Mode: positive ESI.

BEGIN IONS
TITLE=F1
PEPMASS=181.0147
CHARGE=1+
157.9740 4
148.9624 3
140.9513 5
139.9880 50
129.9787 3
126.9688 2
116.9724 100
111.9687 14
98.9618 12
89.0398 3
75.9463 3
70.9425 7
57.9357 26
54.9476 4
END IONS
Likely inorganic or metal-containing ion. Confidence 0.80. It comes off at 15.6 min.

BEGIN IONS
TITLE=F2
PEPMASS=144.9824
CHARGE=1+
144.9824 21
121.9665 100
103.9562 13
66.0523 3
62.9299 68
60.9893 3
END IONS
Likely inorganic or metal-containing ion. Confidence 0.80. It comes off at 15.6 min.

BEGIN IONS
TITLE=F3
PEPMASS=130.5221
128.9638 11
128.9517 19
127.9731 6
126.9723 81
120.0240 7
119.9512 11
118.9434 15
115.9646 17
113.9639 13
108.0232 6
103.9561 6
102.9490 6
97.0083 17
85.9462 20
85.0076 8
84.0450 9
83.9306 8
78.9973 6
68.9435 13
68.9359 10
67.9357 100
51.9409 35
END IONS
Likely inorganic or metal-containing ion. Confidence 0.80. It comes off at 15.6 min.

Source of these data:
Mass spectrometer: Q Exactive
Run type: blank
Title: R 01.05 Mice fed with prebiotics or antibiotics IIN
Keywords: Mice serum, antibiotics, prebiotics
